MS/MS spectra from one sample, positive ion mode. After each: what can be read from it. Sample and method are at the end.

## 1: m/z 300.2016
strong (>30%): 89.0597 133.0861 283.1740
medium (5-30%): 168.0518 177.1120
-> [M+NH4]+ of C12H26O7, probably Hexaethylene glycol, OCCOCCOCCOCCOCCOCCO. Confidence 0.72. RT 181 s.
Peaks: m/z 283.1740 C12H27O7+ | m/z 133.0861 C6H13O3+ from *CCOCCOCCO | m/z 89.0597 C4H9O2+ from *CCOCCO
Candidates for C12H26O7 [M+NH4]+, with the chance of each: Hexaethylene glycol, OCCOCCOCCOCCOCCOCCO (72%) | none of these (28%)

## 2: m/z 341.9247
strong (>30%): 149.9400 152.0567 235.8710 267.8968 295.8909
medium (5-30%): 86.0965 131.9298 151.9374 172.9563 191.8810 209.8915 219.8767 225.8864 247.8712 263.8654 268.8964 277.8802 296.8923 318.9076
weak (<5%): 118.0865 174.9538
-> Likely inorganic or metal-containing ion. Confidence 0.80. RT 181 s.

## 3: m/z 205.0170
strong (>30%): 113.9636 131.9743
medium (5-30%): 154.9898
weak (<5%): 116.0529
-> Likely inorganic or metal-containing ion. Confidence 0.80. RT 188 s.

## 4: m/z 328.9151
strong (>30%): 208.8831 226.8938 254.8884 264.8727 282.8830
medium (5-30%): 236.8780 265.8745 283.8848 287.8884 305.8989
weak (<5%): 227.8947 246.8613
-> Likely inorganic or metal-containing ion. Confidence 0.80. RT 189 s.

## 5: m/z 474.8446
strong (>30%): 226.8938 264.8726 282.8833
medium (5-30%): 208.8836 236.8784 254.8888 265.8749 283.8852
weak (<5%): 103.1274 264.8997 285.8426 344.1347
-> Likely inorganic or metal-containing ion. Confidence 0.65. RT 189 s.

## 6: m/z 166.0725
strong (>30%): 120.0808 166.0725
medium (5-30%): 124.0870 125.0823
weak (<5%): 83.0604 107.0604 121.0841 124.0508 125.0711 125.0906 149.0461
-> Tentative composition C6H8N5O+. RT 190 s.

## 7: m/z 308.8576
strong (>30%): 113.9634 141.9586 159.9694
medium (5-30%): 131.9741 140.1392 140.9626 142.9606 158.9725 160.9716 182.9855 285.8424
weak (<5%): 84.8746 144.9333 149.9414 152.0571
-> Likely inorganic or metal-containing ion. Confidence 0.80. RT 191 s.

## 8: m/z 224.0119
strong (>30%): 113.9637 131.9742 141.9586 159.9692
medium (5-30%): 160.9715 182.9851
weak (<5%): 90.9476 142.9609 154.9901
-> Likely inorganic or metal-containing ion. Confidence 0.80. RT 191 s.

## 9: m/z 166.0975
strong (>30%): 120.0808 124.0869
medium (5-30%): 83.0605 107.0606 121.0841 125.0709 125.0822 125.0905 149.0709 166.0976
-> Ion formula C8H12N3O+; adduct and structure open. RT 195 s.

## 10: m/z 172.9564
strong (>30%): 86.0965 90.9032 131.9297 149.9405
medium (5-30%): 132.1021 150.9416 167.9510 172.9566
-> Likely inorganic or metal-containing ion. Confidence 0.80. RT 196 s.

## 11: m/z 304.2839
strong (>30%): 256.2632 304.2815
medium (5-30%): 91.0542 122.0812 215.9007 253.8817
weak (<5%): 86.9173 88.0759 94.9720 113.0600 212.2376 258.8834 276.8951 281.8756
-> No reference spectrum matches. Formula: undetermined. Low-mass fragments fit 122.0812 C4H12NO3+, 91.0542 C7H7+, 88.0759 C4H10NO+. Possible markers: 91.0542 (benzyl or tropylium). RT 201 s.

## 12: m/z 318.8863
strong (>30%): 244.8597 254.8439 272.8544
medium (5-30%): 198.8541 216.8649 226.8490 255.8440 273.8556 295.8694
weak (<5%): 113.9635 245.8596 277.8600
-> Likely inorganic or metal-containing ion. Confidence 0.80. RT 205 s.

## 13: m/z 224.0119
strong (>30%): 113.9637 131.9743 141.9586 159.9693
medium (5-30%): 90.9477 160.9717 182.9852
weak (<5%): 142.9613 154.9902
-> Likely inorganic or metal-containing ion. Confidence 0.80. RT 207 s.

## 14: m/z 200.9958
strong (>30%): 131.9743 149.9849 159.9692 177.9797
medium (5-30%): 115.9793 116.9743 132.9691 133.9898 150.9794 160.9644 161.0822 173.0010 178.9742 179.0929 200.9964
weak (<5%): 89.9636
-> Likely inorganic or metal-containing ion. Confidence 0.80. RT 207 s.

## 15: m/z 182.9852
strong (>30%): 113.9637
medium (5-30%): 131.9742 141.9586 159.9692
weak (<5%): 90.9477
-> Likely inorganic or metal-containing ion. Confidence 0.80. RT 207 s.

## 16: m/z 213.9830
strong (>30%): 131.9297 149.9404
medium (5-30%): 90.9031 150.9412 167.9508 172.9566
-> Likely inorganic or metal-containing ion. Confidence 0.80. RT 210 s.

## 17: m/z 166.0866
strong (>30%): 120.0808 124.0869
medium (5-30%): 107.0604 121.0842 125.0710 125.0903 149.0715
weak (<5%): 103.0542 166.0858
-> Tentatively Phenylalanine, NC(Cc1ccccc1)C(=O)O or a related isomer (C9H11NO2, [M+H]+). RT 210 s.

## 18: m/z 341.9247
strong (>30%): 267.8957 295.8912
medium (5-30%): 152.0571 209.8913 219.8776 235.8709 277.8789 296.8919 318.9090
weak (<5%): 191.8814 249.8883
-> Likely inorganic or metal-containing ion. Confidence 0.80. RT 212 s.

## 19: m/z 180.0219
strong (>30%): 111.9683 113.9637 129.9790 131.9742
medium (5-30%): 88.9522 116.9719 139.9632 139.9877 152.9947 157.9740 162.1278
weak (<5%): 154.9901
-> Likely inorganic or metal-containing ion. Confidence 0.80. RT 215 s.

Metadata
Source: Homo sapiens
Instrument: Q Exactive
Treatment: tobramycin
Material: sputum
Extract: methanol, then water/methanol 4:1
Method: HILIC positive DDA Q Exactive
Aspergillus reads: absent
Clinical group: cystic fibrosis
Title: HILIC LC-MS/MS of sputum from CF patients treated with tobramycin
Keywords: Cystic fibrosis, HILIC, Sputum
